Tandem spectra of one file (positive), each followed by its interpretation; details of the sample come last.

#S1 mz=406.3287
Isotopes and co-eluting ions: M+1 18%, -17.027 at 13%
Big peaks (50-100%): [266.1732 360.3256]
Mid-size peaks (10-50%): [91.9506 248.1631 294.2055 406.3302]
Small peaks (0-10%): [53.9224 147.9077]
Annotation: Ion formula probably C23H45NNaO3+. Retention time: 250 s. Collision energy 27.5.
Peak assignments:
248.1631 C13H23NNaO2+
266.1732 C13H25NNaO3+
294.2055 C15H29NNaO3+
360.3256 C22H43NNaO+ (loss of CH2O2)
406.3302 C23H45NNaO3+ precursor

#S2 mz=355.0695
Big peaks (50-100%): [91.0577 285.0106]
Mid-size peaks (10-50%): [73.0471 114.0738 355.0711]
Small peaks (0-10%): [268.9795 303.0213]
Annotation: Reads as siloxane background ion. Retention time: 257 s. Collision energy 27.5.

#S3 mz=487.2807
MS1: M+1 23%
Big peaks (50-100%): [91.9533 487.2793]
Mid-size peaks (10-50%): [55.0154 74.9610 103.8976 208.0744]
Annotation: Ion formula probably C23H45NaO7P+. A better scan would help confirm this. Retention time: 262 s. Collision energy 27.5.

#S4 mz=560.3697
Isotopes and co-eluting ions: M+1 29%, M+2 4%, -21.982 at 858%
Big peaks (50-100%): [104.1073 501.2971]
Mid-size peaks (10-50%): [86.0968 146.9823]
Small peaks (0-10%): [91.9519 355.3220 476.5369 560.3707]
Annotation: C27H56NNaO7P+; most likely C27H56NO7P as [M+Na]+. No structure assigned. Class: Glycerophospholipids. Retention time: 264 s. Collision energy 27.5.
Peak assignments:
86.0968 C5H12N+
104.1073 C5H14NO+
146.9823 C2H5NaO4P+
355.3220 C22H43O3+
501.2971 C24H47NaO7P+ (loss of C3H9N)
560.3707 C27H56NNaO7P+ precursor

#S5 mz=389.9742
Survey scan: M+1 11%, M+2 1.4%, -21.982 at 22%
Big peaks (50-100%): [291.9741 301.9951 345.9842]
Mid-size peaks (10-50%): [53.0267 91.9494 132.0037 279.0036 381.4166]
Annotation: Reads as inorganic or metal-containing ion. Retention time: 272 s. Collision energy 27.5.

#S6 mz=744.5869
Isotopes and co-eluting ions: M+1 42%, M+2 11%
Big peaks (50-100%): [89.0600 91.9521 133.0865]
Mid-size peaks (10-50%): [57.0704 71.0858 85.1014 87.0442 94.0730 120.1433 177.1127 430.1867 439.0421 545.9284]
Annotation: Tentatively CCCCCCCCCCCCCCCCOCCOCCOCCOCCOCCOCCOCCOCCOCCOCCOCCO or a related isomer (C38H78O12, [M+NH4]+). Class: Organooxygen compounds. Retention time: 276 s. Collision energy 27.5.
Peak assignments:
57.0704 C4H9+
71.0858 C5H11+
85.1014 C6H13+
87.0442 C4H7O2+
89.0600 C4H9O2+
133.0865 C6H13O3+
177.1127 C8H17O4+
Possible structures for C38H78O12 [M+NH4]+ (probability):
CCCCCCCCCCCCCCCCOCCOCCOCCOCCOCCOCCOCCOCCOCCOCCOCCO: 0.61
something else: 0.39

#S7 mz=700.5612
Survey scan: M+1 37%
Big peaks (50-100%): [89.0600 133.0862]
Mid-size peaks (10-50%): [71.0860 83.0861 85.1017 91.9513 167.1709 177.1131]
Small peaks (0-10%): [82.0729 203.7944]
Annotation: Ion formula probably C36H78NO11+. A better scan would help confirm this. Retention time: 279 s. Collision energy 27.5.
Peak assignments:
71.0860 C5H11+
83.0861 C6H11+
85.1017 C6H13+
89.0600 C4H9O2+
133.0862 C6H13O3+
177.1131 C8H17O4+
Possible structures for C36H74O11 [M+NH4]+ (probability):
CCCCCCCCCCCCCCCCOCCOCCOCCOCCOCCOCCOCCOCCOCCOCCO: 0.31
something else: 0.69

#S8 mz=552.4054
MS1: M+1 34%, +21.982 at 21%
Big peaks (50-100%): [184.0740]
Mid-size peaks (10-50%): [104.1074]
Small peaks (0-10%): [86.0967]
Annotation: C28H59NO7P+; most likely C28H58NO7P as [M+H]+. No structure assigned. Class: Glycerophospholipids. Retention time: 279 s. Collision energy 27.5.
Peak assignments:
86.0967 C5H12N+
104.1074 C5H14NO+
184.0740 C5H15NO4P+

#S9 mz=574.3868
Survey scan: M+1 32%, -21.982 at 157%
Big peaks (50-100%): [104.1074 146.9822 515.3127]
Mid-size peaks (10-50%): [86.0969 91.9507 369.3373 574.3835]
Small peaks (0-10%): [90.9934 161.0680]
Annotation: Likely the lipid PC O-20:0 (C28H58NO7P, [M+Na]+). Another ion of the same compound would help confirm this. Retention time: 285 s. Collision energy 27.5.
Peak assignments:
86.0969 C5H12N+
104.1074 C5H14NO+
146.9822 C2H5NaO4P+
369.3373 C23H45O3+
515.3127 C25H49NaO7P+ (loss of C3H9N)
574.3835 C28H58NNaO7P+ precursor

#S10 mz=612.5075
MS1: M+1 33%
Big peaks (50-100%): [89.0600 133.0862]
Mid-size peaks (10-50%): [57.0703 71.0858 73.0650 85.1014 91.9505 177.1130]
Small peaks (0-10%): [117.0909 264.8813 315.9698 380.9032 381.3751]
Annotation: Tentatively CCCCCCCCCCCCCCCCOCCOCCOCCOCCOCCOCCOCCOCCO or a related isomer (C32H66O9, [M+NH4]+). Class: Organooxygen compounds. Retention time: 285 s. Collision energy 27.5.
Peak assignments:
57.0703 C4H9+
71.0858 C5H11+
73.0650 C4H9O+
85.1014 C6H13+
117.0909 C6H13O2+
Possible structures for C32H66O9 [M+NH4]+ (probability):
CCCCCCCCCCCCCCCCOCCOCCOCCOCCOCCOCCOCCOCCO: 0.68
something else: 0.32

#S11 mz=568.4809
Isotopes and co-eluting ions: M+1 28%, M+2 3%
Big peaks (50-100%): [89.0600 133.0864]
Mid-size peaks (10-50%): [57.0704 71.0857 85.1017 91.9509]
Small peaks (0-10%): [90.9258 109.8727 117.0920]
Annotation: Tentatively CCCCCCCCCCCCCCCCOCCOCCOCCOCCOCCOCCOCCO or a related isomer (C30H62O8, [M+NH4]+). Class: Organooxygen compounds. Retention time: 288 s. Collision energy 27.5.
Peak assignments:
57.0704 C4H9+
71.0857 C5H11+
85.1017 C6H13+
117.0920 C6H13O2+
Possible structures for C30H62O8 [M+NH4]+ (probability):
CCCCCCCCCCCCCCCCOCCOCCOCCOCCOCCOCCOCCO: 0.63
something else: 0.37

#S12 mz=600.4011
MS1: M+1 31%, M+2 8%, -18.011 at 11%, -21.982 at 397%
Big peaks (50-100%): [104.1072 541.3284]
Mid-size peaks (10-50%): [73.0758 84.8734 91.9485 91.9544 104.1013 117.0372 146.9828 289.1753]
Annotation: C30H60NNaO7P+; most likely C30H60NO7P as [M+Na]+. No structure assigned. Class: Glycerophospholipids. A better scan would help confirm this. Retention time: 291 s. Collision energy 27.5.
Peak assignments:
104.1072 C5H14NO+
146.9828 C2H5NaO4P+
541.3284 C27H51NaO7P+ (loss of C3H9N)

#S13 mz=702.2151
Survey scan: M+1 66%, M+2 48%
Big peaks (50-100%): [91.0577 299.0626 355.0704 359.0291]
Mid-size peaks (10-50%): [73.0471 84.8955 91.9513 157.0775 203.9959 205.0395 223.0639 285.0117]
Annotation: Reads as siloxane background ion. Retention time: 291 s. Collision energy 27.5.

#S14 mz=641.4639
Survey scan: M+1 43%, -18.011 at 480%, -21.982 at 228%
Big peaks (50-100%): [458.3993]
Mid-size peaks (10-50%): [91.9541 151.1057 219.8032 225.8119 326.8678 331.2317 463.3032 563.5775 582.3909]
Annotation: C33H67N2NaO6P+; most likely C33H67N2O6P as [M+Na]+. No structure assigned. Class: Sphingolipids. A better scan would help confirm this. Retention time: 293 s. Collision energy 27.5.
Peak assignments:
582.3909 C30H58NNaO6P+ (loss of C3H9N)

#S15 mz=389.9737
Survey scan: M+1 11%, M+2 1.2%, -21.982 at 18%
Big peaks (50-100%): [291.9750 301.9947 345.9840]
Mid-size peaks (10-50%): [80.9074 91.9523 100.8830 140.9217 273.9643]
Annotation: Reads as inorganic or metal-containing ion. Retention time: 294 s. Collision energy 27.5.

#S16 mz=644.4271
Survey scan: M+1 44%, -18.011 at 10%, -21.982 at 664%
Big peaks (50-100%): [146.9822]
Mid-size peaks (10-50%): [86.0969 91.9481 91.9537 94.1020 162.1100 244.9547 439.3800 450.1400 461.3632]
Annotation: C32H64NNaO8P+; most likely C32H64NO8P as [M+Na]+. No structure assigned. Class: Glycerophospholipids. Another ion of the same compound would help confirm this. Retention time: 297 s. Collision energy 27.5.
Peak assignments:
86.0969 C5H12N+
146.9822 C2H5NaO4P+

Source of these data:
Acquired on: Thermo Q Exactive Orbitrap
Sample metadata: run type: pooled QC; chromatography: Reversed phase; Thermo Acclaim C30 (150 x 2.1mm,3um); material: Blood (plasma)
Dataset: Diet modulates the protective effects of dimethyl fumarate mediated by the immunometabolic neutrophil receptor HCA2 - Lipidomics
